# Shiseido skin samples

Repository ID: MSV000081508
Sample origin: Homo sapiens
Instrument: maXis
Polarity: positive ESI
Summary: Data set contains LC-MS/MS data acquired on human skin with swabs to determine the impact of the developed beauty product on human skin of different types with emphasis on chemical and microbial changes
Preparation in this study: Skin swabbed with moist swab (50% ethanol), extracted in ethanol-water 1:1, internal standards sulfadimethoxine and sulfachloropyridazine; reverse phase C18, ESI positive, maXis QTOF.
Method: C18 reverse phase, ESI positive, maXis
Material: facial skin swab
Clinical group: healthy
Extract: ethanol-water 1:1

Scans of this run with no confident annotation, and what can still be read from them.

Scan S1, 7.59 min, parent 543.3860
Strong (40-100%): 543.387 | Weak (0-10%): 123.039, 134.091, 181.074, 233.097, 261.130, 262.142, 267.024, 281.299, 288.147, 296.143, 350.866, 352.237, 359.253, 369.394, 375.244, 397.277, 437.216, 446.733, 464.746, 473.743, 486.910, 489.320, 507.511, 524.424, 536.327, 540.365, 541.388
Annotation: Composition C28H56NaO8+; not identified further. Another ion of the same compound would help confirm this.

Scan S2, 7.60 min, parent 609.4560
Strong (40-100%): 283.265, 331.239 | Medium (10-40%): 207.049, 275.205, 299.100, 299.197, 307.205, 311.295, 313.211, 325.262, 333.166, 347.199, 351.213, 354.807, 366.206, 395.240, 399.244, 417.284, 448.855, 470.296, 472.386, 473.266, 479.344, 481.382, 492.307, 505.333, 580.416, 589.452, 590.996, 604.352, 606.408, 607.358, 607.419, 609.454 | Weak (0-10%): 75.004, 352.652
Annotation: Best ion formula, uncertain: C32H65O10+. A better scan would help confirm this. Much of the strong signal is not assigned to this ion.

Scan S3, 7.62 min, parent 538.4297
Strong (40-100%): 283.263 [C18H35O2+] | Medium (10-40%): 284.267, 521.407 [C28H57O8+ (loss of NH3)], 538.435 [C28H60NO8+ precursor] | Weak (0-10%): 283.310, 300.068, 318.182, 355.080, 372.122, 522.406 [C27H56NO8+ (loss of CH4)]
Annotation: [M+NH4]+ of C28H56O8; a weak lead is CCCCCCCCCCCCCCCC(=O)OCCOCCOCCOCCOCCOCCO or something close to it. Likely class: Fatty Acyls. A better scan would help confirm this.
Structure candidates for C28H56O8 [M+NH4]+, most likely first: CCCCCCCCCCCCCCCC(=O)OCCOCCOCCOCCOCCOCCO: 0.67 | other: 0.33

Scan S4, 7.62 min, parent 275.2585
Strong (40-100%): 257.248 [C16H33O2+ (loss of H2O)] | Medium (10-40%): 217.076, 258.252, 275.262 | Weak (0-10%): 95.085 [C7H11+], 98.072, 139.137, 143.100, 177.168, 181.161, 212.936, 215.197, 219.081, 233.212 [C13H29O3+ (loss of C3H6)], 252.944, 259.301
Annotation: Best ion formula, uncertain: C16H35O3+. Another ion of the same compound would help confirm this.

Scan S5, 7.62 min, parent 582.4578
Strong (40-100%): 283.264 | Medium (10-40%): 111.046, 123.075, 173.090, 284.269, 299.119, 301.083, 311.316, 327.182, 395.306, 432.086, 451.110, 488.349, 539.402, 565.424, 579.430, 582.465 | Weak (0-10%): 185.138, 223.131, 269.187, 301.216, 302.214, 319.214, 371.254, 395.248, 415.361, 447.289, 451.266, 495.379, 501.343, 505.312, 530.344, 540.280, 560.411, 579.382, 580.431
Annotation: Composition C30H64NO9+; not identified further. A better scan would help confirm this.

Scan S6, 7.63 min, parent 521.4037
Strong (40-100%): 283.264 [C18H35O2+] | Medium (10-40%): 133.083, 284.267 | Weak (0-10%): 232.922, 269.179, 283.173, 284.331, 285.273, 286.249, 295.199, 335.163, 339.812, 367.193, 371.235, 389.315, 390.312, 422.230, 443.295, 470.346, 484.237, 498.486, 498.995, 507.499, 516.500, 518.336, 518.385, 519.257, 519.320
Annotation: [M+H]+ of C28H56O8; a weak lead is CCCCCCCCCCCCCCCC(=O)OCCOCCOCCOCCOCCOCCO or something close to it.
Structure candidates for C28H56O8 [M+H]+, most likely first: CCCCCCCCCCCCCCCC(=O)OCCOCCOCCOCCOCCOCCO: 0.60 | other: 0.40

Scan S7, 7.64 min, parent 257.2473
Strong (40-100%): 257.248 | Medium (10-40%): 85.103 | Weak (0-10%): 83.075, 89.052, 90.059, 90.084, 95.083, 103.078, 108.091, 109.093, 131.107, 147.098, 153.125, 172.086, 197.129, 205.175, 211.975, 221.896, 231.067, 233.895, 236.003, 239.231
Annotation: Best ion formula, uncertain: C16H33O2+. May be an in-source fragment.

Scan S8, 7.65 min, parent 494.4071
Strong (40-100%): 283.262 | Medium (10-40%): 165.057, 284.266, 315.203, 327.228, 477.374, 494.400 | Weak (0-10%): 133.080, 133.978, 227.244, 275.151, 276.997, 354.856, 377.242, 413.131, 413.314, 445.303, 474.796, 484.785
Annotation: Best ion formula, uncertain: C26H56NO7+. Much of the strong signal is not assigned to this ion.
